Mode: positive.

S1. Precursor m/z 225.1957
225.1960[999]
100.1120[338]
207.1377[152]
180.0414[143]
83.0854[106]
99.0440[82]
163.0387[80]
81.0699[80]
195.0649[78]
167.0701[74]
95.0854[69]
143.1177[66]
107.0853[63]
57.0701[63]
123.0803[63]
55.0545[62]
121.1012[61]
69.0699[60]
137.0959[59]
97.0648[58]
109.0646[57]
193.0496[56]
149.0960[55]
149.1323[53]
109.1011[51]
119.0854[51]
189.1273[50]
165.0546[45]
Tentatively Dicyclohexylurea, O=C(NC1CCCCC1)NC1CCCCC1 (C13H24N2O, [M+H]+). (p = 0.65). Elutes at 5.0 min.
Possible structures for C13H24N2O [M+H]+ (probability): Dicyclohexylurea, O=C(NC1CCCCC1)NC1CCCCC1 0.65 | other 0.35
Peaks: m/z 225.1960 precursor | m/z 149.1323 C11H17+ loss of C2H8N2O | m/z 143.1177 C7H15N2O+ loss of C6H10 | m/z 137.0959 C9H13O+ loss of C4H12N2 | m/z 123.0803 C8H11O+ | m/z 121.1012 C9H13+ | m/z 119.0854 C9H11+ | m/z 109.1011 C8H13+ | m/z 109.0646 C7H9O+ | m/z 107.0853 C8H11+ | m/z 100.1120 C6H14N+ | m/z 97.0648 C6H9O+ | m/z 95.0854 C7H11+ | m/z 83.0854 C6H11+ | m/z 81.0699 C6H9+ | m/z 69.0699 C5H9+ | m/z 57.0701 C4H9+ | m/z 55.0545 C4H7+

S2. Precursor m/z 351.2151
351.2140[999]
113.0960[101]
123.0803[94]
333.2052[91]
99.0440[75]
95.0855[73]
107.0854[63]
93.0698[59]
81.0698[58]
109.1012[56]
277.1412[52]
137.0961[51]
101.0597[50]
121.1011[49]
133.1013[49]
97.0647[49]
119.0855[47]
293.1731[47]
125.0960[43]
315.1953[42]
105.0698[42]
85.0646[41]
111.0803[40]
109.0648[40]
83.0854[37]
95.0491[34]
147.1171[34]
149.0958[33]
Losses from the precursor: H2O to 333.2052. Small ions: 149.0958 C10H13O+, 147.1171 C11H15+, 137.0961 C9H13O+, 133.1013 C10H13+, 125.0960 C8H13O+, 123.0803 C8H11O+, 121.1011 C9H13+, 119.0855 C9H11+, 113.0960 C7H13O+, 111.0803 C7H11O+, 109.1012 C8H13+, 109.0648 C7H9O+, 107.0854 C8H11+, 105.0698 C8H9+, 101.0597 C5H9O2+, 99.0440 C5H7O2+, 97.0647 C6H9O+, 95.0855 C7H11+, 95.0491 C6H7O+, 93.0698 C7H9+, 85.0646 C5H9O+, 83.0854 C6H11+, 81.0698 C6H9+. Elutes at 5.1 min.

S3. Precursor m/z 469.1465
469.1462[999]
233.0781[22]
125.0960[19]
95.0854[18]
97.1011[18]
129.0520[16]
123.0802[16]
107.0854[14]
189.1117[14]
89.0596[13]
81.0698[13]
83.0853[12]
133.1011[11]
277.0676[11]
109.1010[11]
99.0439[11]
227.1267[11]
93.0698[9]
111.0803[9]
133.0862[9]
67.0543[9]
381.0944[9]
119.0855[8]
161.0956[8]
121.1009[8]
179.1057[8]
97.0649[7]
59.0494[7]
Ion formula probably C23H26NaO9+. (p = 0.67). Elutes at 5.1 min.
Peaks: m/z 469.1462 precursor | m/z 381.0944 C19H18NaO7+ loss of C4H8O2 | m/z 277.0676 C12H14NaO6+ | m/z 233.0781 C11H14NaO4+ | m/z 227.1267 C12H19O4+ | m/z 189.1117 C9H17O4+ | m/z 179.1057 C11H15O2+ | m/z 161.0956 C11H13O+ | m/z 133.1011 C10H13+ | m/z 133.0862 C6H13O3+ | m/z 129.0520 C4H10NaO3+ | m/z 125.0960 C8H13O+ | m/z 123.0802 C8H11O+ | m/z 121.1009 C9H13+ | m/z 119.0855 C9H11+ | m/z 111.0803 C7H11O+ | m/z 109.1010 C8H13+ | m/z 107.0854 C8H11+ | m/z 99.0439 C5H7O2+ | m/z 97.1011 C7H13+ | m/z 97.0649 C6H9O+ | m/z 95.0854 C7H11+ | m/z 93.0698 C7H9+ | m/z 89.0596 C4H9O2+ | m/z 83.0853 C6H11+ | m/z 81.0698 C6H9+ | m/z 67.0543 C5H7+ | m/z 59.0494 C3H7O+

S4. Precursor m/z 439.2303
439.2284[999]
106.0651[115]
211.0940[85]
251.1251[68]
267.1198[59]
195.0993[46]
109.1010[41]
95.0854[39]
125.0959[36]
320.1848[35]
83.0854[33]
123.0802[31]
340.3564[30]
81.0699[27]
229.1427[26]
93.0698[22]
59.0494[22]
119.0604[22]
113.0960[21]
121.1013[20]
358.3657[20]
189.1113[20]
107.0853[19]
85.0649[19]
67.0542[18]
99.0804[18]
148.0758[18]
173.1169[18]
Likely formula C21H36O8 ([M+Na]+, ion C21H36NaO8+). (p = 0.93). Elutes at 5.1 min.
Peaks: m/z 439.2284 precursor | m/z 267.1198 C12H20NaO5+ | m/z 251.1251 C12H20NaO4+ | m/z 229.1427 C12H21O4+ | m/z 211.0940 C9H16NaO4+ | m/z 195.0993 C9H16NaO3+ | m/z 189.1113 C9H17O4+ | m/z 173.1169 C9H17O3+ | m/z 125.0959 C8H13O+ | m/z 123.0802 C8H11O+ | m/z 121.1013 C9H13+ | m/z 113.0960 C7H13O+ | m/z 109.1010 C8H13+ | m/z 107.0853 C8H11+ | m/z 99.0804 C6H11O+ | m/z 95.0854 C7H11+ | m/z 93.0698 C7H9+ | m/z 85.0649 C5H9O+ | m/z 83.0854 C6H11+ | m/z 81.0699 C6H9+ | m/z 67.0542 C5H7+ | m/z 59.0494 C3H7O+

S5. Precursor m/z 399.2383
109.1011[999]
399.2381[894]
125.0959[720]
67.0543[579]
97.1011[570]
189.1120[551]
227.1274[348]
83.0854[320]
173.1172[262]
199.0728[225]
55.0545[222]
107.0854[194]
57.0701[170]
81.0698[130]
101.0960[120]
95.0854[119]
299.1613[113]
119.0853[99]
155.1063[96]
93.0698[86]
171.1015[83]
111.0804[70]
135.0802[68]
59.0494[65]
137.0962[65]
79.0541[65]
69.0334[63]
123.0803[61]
Likely formula C21H34O7 ([M+H]+, ion C21H35O7+). This scan alone may not settle the call. (p = 0.77). Elutes at 5.1 min.
Peaks: m/z 399.2381 precursor | m/z 227.1274 C12H19O4+ | m/z 189.1120 C9H17O4+ | m/z 173.1172 C9H17O3+ | m/z 171.1015 C9H15O3+ | m/z 155.1063 C9H15O2+ | m/z 137.0962 C9H13O+ | m/z 135.0802 C9H11O+ | m/z 125.0959 C8H13O+ | m/z 123.0803 C8H11O+ | m/z 119.0853 C9H11+ | m/z 111.0804 C7H11O+ | m/z 109.1011 C8H13+ | m/z 107.0854 C8H11+ | m/z 101.0960 C6H13O+ | m/z 97.1011 C7H13+ | m/z 95.0854 C7H11+ | m/z 93.0698 C7H9+ | m/z 83.0854 C6H11+ | m/z 81.0698 C6H9+ | m/z 79.0541 C6H7+ | m/z 69.0334 C4H5O+ | m/z 67.0543 C5H7+ | m/z 59.0494 C3H7O+ | m/z 57.0701 C4H9+ | m/z 55.0545 C4H7+

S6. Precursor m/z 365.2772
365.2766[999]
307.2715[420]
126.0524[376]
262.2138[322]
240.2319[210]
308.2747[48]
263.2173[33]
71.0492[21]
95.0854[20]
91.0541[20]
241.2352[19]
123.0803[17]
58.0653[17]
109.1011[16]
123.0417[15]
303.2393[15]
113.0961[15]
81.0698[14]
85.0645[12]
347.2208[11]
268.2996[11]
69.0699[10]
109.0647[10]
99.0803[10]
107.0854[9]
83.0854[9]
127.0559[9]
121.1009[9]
Likely Lauramidopropyl betaine, CCCCCCCCCCCC(=O)NCCC[N+](C)(C)CC(=O)[O-] or a close isomer (C19H38N2O3, [M+Na]+). (p = 0.84). Elutes at 5.1 min.
Possible structures for C19H38N2O3 [M+Na]+ (probability): Lauramidopropyl betaine, CCCCCCCCCCCC(=O)NCCC[N+](C)(C)CC(=O)[O-] 0.84 | other 0.16
Peaks: m/z 365.2766 precursor | m/z 307.2715 C17H36N2NaO+ loss of C2H2O2 | m/z 262.2138 C15H29NNaO+ | m/z 240.2319 C15H30NO+ | m/z 126.0524 C4H9NNaO2+ | m/z 123.0803 C8H11O+ | m/z 95.0854 C7H11+ | m/z 91.0541 C7H7+ | m/z 71.0492 C4H7O+ | m/z 58.0653 C3H8N+

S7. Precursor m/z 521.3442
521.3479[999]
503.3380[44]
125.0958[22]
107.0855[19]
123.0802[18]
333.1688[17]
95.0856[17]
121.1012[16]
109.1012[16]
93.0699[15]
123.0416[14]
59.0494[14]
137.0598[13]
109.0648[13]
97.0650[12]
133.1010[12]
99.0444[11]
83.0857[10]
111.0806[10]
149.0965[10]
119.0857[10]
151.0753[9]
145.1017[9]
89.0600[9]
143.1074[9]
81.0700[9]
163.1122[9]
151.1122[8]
Small ions: 151.0753 C9H11O2+, 137.0598 C8H9O2+, 133.1010 C10H13+, 125.0958 C8H13O+, 123.0802 C8H11O+, 121.1012 C9H13+, 119.0857 C9H11+, 111.0806 C7H11O+, 109.1012 C8H13+, 109.0648 C7H9O+, 107.0855 C8H11+, 99.0444 C5H7O2+, 97.0650 C6H9O+, 95.0856 C7H11+, 93.0699 C7H9+, 89.0600 C4H9O2+, 83.0857 C6H11+, 81.0700 C6H9+, 59.0494 C3H7O+. Elutes at 5.1 min.

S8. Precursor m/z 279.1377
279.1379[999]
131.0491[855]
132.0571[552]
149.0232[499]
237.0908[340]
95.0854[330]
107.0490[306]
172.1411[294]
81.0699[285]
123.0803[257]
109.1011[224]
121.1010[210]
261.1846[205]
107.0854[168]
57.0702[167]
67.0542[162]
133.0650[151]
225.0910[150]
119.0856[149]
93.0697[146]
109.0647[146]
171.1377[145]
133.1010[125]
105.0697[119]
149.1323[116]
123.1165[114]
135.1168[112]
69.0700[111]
Ion formula probably C19H19O2+. (p = 0.72). Elutes at 5.1 min.
Peaks: m/z 279.1379 precursor | m/z 237.0908 C16H13O2+ loss of C3H6 | m/z 225.0910 C15H13O2+ loss of C4H6 | m/z 133.1010 C10H13+ | m/z 133.0650 C9H9O+ | m/z 132.0571 C9H8O+• | m/z 131.0491 C9H7O+ | m/z 123.0803 C8H11O+ | m/z 121.1010 C9H13+ | m/z 119.0856 C9H11+ | m/z 109.1011 C8H13+ | m/z 109.0647 C7H9O+ | m/z 107.0854 C8H11+ | m/z 107.0490 C7H7O+ | m/z 105.0697 C8H9+ | m/z 95.0854 C7H11+ | m/z 93.0697 C7H9+ | m/z 81.0699 C6H9+ | m/z 69.0700 C5H9+ | m/z 67.0542 C5H7+ | m/z 57.0702 C4H9+

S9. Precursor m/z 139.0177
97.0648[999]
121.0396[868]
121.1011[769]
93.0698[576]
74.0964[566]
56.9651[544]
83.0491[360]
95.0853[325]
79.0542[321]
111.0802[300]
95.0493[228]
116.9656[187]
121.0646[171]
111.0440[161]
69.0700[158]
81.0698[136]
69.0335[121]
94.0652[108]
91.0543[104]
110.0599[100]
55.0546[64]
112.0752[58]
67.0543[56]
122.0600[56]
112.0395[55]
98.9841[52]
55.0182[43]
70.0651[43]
Small ions: 55.0546 C4H7+. Elutes at 5.1 min.

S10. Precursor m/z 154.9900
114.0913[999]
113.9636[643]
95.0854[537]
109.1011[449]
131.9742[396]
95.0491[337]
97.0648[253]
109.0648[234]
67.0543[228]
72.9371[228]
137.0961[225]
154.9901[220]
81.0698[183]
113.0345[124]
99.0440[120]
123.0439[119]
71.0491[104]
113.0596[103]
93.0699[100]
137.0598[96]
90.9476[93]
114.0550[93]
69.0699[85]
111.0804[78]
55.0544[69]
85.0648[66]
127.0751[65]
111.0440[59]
Likely iron adduct ion: FeC4H7N2O+. This scan alone may not settle the call. (p = 0.87). Elutes at 5.1 min.

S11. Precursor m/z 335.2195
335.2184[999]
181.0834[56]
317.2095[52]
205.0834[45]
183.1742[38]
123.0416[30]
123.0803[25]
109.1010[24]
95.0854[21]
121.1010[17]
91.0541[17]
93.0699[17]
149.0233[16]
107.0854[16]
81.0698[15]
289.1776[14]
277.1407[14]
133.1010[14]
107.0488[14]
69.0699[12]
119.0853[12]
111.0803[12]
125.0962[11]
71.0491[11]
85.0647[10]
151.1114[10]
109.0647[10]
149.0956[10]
Ion formula probably C18H32NaO4+. This scan alone may not settle the call. (p = 0.76). Elutes at 5.2 min.
Peaks: m/z 335.2184 precursor | m/z 289.1776 C16H26NaO3+ loss of C2H6O | m/z 277.1407 C14H22NaO4+ loss of C4H10 | m/z 205.0834 C10H14NaO3+ | m/z 183.1742 C12H23O+ | m/z 181.0834 C8H14NaO3+ | m/z 151.1114 C10H15O+ | m/z 149.0956 C10H13O+ | m/z 133.1010 C10H13+ | m/z 125.0962 C8H13O+ | m/z 123.0803 C8H11O+ | m/z 123.0416 C5H8NaO2+ | m/z 121.1010 C9H13+ | m/z 119.0853 C9H11+ | m/z 111.0803 C7H11O+ | m/z 109.1010 C8H13+ | m/z 109.0647 C7H9O+ | m/z 107.0854 C8H11+ | m/z 107.0488 C7H7O+ | m/z 95.0854 C7H11+ | m/z 93.0699 C7H9+ | m/z 91.0541 C7H7+ | m/z 85.0647 C5H9O+ | m/z 81.0698 C6H9+ | m/z 71.0491 C4H7O+ | m/z 69.0699 C5H9+

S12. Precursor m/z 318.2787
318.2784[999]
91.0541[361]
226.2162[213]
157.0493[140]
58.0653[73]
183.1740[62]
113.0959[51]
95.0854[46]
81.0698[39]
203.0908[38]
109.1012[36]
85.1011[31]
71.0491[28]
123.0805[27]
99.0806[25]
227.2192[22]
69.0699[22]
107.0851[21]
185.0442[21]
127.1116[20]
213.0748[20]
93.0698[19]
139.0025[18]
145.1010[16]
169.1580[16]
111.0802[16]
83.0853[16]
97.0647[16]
Likely formula C21H36NO ([M]+, ion C21H36NO+). (p = 0.89). Elutes at 5.2 min.
Possible structures for C21H36NO [M]+ (probability): CC(=O)CCCCCCCCCC[N+](C)(C)Cc1ccccc1 (in silico) 0.18 | other 0.82
Peaks: m/z 318.2784 precursor | m/z 226.2162 C14H28NO+ loss of C7H8 | m/z 183.1740 C12H23O+ | m/z 169.1580 C11H21O+ | m/z 145.1010 C11H13+ | m/z 127.1116 C8H15O+ | m/z 123.0805 C8H11O+ | m/z 113.0959 C7H13O+ | m/z 111.0802 C7H11O+ | m/z 109.1012 C8H13+ | m/z 107.0851 C8H11+ | m/z 99.0806 C6H11O+ | m/z 97.0647 C6H9O+ | m/z 95.0854 C7H11+ | m/z 93.0698 C7H9+ | m/z 91.0541 C7H7+ | m/z 85.1011 C6H13+ | m/z 83.0853 C6H11+ | m/z 81.0698 C6H9+ | m/z 71.0491 C4H7O+ | m/z 69.0699 C5H9+ | m/z 58.0653 C3H8N+

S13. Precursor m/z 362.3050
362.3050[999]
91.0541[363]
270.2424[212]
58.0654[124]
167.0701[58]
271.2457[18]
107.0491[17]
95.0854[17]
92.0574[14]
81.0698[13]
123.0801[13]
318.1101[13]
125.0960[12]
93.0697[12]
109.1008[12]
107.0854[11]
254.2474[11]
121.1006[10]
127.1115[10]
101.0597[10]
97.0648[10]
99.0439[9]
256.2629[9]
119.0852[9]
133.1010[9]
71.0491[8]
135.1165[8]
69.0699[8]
[M]+ of C23H40NO2; a weak lead is C[N+](C)(CCCCCCCCCCCCCC(=O)O)Cc1ccccc1 or something close to it. (p = 0.60). Elutes at 5.2 min.
Possible structures for C23H40NO2 [M]+ (probability): C[N+](C)(CCCCCCCCCCCCCC(=O)O)Cc1ccccc1 0.60 | other 0.40
Peaks: m/z 362.3050 precursor | m/z 270.2424 C16H32NO2+ loss of C7H8 | m/z 107.0491 C7H7O+ | m/z 95.0854 C7H11+ | m/z 91.0541 C7H7+ | m/z 58.0654 C3H8N+

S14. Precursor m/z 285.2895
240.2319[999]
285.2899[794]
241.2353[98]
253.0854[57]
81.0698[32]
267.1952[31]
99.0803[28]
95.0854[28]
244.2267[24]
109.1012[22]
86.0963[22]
Likely N-[3-(Dimethylamino)propyl]dodecanamide, CCCCCCCCCCCC(=O)NCCCN(C)C or a close isomer (C17H36N2O, [M+H]+). (p = 0.87). Elutes at 5.2 min.
Possible structures for C17H36N2O [M+H]+ (probability): N-[3-(Dimethylamino)propyl]dodecanamide, CCCCCCCCCCCC(=O)NCCCN(C)C 0.87 | other 0.13
Peaks: m/z 285.2899 precursor | m/z 240.2319 C15H30NO+ loss of C2H7N

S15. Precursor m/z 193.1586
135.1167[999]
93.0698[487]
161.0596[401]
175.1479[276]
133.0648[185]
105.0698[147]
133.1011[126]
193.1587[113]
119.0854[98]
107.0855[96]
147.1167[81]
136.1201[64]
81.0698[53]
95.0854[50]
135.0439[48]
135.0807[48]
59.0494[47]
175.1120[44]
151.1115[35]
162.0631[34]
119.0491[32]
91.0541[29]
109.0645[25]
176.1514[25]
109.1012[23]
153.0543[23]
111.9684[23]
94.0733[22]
Likely formula C13H20O ([M+H]+, ion C13H21O+). (p = 0.78). Elutes at 5.2 min.
Possible structures for C13H20O [M+H]+ (probability): Ionone, CC(=O)C=CC1C(C)=CCCC1(C)C 0.05 | 1-(3-methyl-6-prop-1-en-2-ylcyclohex-2-en-1-yl)propan-2-one, C=C(C)C1CCC(C)=CC1CC(C)=O 0.05 | pseudoionone, CC(=O)C=CC=C(C)CCC=C(C)C 0.04 | other 0.86
Peaks: m/z 193.1587 precursor | m/z 175.1479 C13H19+ loss of H2O | m/z 147.1167 C11H15+ loss of C2H6O | m/z 135.1167 C10H15+ loss of C3H6O | m/z 135.0807 C9H11O+ loss of C4H10 | m/z 133.1011 C10H13+ loss of C3H8O | m/z 119.0854 C9H11+ loss of C4H10O | m/z 107.0855 C8H11+ loss of C5H10O | m/z 105.0698 C8H9+ loss of C5H12O | m/z 95.0854 C7H11+ loss of C6H10O | m/z 93.0698 C7H9+ | m/z 81.0698 C6H9+ | m/z 59.0494 C3H7O+

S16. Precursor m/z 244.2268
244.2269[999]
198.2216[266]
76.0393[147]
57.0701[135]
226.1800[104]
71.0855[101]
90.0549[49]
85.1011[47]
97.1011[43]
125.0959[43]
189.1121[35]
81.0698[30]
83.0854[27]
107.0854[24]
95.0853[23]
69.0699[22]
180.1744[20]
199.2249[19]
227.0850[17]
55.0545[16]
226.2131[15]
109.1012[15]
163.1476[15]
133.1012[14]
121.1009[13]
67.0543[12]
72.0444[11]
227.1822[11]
Composition C14H30NO2+; not identified further. This scan alone may not settle the call. (p = 0.97). Elutes at 5.2 min.
Peaks: m/z 244.2269 precursor | m/z 198.2216 C13H28N+ loss of CH2O2 | m/z 180.1744 C12H22N+ loss of C2H8O2 | m/z 163.1476 C12H19+ loss of C2H11NO2 | m/z 133.1012 C10H13+ | m/z 125.0959 C8H13O+ | m/z 121.1009 C9H13+ | m/z 109.1012 C8H13+ | m/z 107.0854 C8H11+ | m/z 97.1011 C7H13+ | m/z 95.0853 C7H11+ | m/z 90.0549 C3H8NO2+ | m/z 85.1011 C6H13+ | m/z 83.0854 C6H11+ | m/z 81.0698 C6H9+ | m/z 76.0393 C2H6NO2+ | m/z 72.0444 C3H6NO+ | m/z 71.0855 C5H11+ | m/z 69.0699 C5H9+ | m/z 67.0543 C5H7+ | m/z 57.0701 C4H9+ | m/z 55.0545 C4H7+

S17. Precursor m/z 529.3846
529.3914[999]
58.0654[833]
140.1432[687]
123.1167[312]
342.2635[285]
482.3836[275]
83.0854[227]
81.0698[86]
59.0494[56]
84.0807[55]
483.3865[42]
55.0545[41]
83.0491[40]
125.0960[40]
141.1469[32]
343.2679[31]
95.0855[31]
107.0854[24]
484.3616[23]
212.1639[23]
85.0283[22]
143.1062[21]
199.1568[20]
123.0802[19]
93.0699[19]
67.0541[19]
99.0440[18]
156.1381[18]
Candidate ion formulas, none certain: C28H53N2O7+, score 0.71. If C28H53N2O7+: peaks explained: 342.2635 C19H36NO4+, 140.1432 C9H18N+, 125.0960 C8H13O+, 123.1167 C9H15+, 84.0807 C5H10N+, 83.0854 C6H11+, 83.0491 C5H7O+, 81.0698 C6H9+, 59.0494 C3H7O+, 58.0654 C3H8N+, 55.0545 C4H7+. Elutes at 5.2 min.

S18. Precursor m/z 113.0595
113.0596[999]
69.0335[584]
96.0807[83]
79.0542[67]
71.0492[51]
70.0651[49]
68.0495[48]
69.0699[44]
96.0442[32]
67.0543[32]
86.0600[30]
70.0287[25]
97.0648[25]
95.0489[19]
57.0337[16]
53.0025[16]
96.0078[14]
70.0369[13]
Tentatively (Hydroxyethyl)methacrylate, C=C(C)C(=O)OCCO (C6H10O3, [M+H-H2O]+). (p = 0.66). Elutes at 5.3 min.
Possible structures for C6H10O3 [M+H-H2O]+ (probability): (Hydroxyethyl)methacrylate, C=C(C)C(=O)OCCO 0.66 | other 0.34
Peaks: m/z 113.0596 precursor | m/z 71.0492 C4H7O+ loss of C2H2O | m/z 69.0699 C5H9+ loss of CO2 | m/z 69.0335 C4H5O+ loss of C2H4O | m/z 67.0543 C5H7+ loss of CH2O2

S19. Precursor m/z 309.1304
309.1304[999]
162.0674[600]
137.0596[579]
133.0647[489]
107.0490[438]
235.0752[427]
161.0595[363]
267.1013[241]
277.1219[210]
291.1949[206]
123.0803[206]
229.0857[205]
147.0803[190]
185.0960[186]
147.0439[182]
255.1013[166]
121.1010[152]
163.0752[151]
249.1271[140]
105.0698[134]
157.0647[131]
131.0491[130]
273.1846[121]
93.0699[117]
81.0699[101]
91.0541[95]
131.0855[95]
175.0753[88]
Tentatively C=C(C)C(=O)OCCOCCOCCOC(=O)C(=C)C (C14H22O6, [M+Na]+). Another ion of the same compound would help confirm this. (p = 0.63). Elutes at 5.3 min.
Peaks: m/z 309.1304 precursor | m/z 185.0960 C13H13O+ | m/z 175.0753 C11H11O2+ | m/z 163.0752 C10H11O2+ | m/z 162.0674 C10H10O2+• | m/z 161.0595 C10H9O2+ | m/z 157.0647 C11H9O+ | m/z 147.0803 C10H11O+ | m/z 147.0439 C9H7O2+ | m/z 137.0596 C8H9O2+ | m/z 133.0647 C9H9O+ | m/z 131.0855 C10H11+ | m/z 131.0491 C9H7O+ | m/z 123.0803 C8H11O+ | m/z 121.1010 C9H13+ | m/z 107.0490 C7H7O+ | m/z 105.0698 C8H9+ | m/z 93.0699 C7H9+ | m/z 91.0541 C7H7+ | m/z 81.0699 C6H9+

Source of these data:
Source given for the study: built environment
Mass spectrometer: Q Exactive
This injection: surface location: floor_by_exit; material: cloth surface swab; extract: 50% ethanol; method: C18 positive ESI Q Exactive Plus; setting: research building
Study: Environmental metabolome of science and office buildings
